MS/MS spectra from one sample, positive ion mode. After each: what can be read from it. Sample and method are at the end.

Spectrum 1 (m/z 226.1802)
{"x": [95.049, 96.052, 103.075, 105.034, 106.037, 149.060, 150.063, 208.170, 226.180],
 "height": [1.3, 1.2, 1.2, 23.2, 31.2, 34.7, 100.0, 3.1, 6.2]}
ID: The ion is C13H24NO2+. This scan alone may not settle the call. Some main peaks are unassigned, so the spectrum may be mixed. tR 7.6 min.

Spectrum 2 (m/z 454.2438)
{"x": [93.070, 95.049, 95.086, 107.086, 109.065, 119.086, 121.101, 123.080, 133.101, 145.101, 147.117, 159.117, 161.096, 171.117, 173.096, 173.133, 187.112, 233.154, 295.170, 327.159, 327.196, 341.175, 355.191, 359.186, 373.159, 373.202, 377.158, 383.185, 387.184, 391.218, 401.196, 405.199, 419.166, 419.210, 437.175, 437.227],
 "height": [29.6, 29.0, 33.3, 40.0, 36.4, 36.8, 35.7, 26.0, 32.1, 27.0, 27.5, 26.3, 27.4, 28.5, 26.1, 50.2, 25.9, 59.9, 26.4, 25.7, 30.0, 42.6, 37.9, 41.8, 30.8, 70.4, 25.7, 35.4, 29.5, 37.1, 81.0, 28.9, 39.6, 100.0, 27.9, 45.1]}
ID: Likely formula C23H32O8 ([M+NH4]+, ion C23H36NO8+). (p = 0.97). tR 7.6 min.
Annotated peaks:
- 93.070 C7H9+
- 95.049 C6H7O+
- 95.086 C7H11+
- 107.086 C8H11+
- 109.065 C7H9O+
- 119.086 C9H11+
- 121.101 C9H13+
- 123.080 C8H11O+
- 133.101 C10H13+
- 145.101 C11H13+
- 147.117 C11H15+
- 159.117 C12H15+
- 161.096 C11H13O+
- 171.117 C13H15+
- 173.096 C12H13O+
- 173.133 C13H17+
- 187.112 C13H15O+
- 233.154 C15H21O2+
- 295.170 C20H23O2+
- 327.159 C20H23O4+
- 327.196 C21H27O3+
- 341.175 C21H25O4+
- 355.191 C22H27O4+ loss of CH9NO4
- 359.186 C21H27O5+ loss of C2H9NO3
- 373.202 C22H29O5+ loss of CH7NO3
- 383.185 C23H27O5+ loss of H9NO3
- 401.196 C23H29O6+ loss of 2 H2O + NH3

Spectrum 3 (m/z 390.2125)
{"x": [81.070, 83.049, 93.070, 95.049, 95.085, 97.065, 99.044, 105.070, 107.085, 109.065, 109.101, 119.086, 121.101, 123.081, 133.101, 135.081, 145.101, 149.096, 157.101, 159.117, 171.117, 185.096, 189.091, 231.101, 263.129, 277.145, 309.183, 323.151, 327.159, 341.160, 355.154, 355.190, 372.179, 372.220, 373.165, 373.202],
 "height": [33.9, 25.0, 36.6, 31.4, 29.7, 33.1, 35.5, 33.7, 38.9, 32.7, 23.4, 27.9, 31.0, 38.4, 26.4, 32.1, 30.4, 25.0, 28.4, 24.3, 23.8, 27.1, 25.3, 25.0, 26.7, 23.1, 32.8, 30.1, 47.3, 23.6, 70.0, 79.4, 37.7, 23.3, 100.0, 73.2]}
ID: Tentative composition C18H32NO8+. (p = 0.66). tR 7.6 min.
Annotated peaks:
- 81.070 C6H9+
- 83.049 C5H7O+
- 93.070 C7H9+
- 95.049 C6H7O+
- 95.085 C7H11+
- 97.065 C6H9O+
- 99.044 C5H7O2+
- 105.070 C8H9+
- 107.085 C8H11+
- 109.065 C7H9O+
- 109.101 C8H13+
- 119.086 C9H11+
- 121.101 C9H13+
- 123.081 C8H11O+
- 133.101 C10H13+
- 135.081 C9H11O+
- 145.101 C11H13+
- 149.096 C10H13O+
- 157.101 C12H13+
- 159.117 C12H15+
- 171.117 C13H15+
- 185.096 C13H13O+
- 189.091 C12H13O2+
- 341.160 C17H25O7+ loss of CH7NO
- 372.179 C18H28O8+•

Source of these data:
Source given for the study: environmental samples
Acquired on: Q Exactive
Study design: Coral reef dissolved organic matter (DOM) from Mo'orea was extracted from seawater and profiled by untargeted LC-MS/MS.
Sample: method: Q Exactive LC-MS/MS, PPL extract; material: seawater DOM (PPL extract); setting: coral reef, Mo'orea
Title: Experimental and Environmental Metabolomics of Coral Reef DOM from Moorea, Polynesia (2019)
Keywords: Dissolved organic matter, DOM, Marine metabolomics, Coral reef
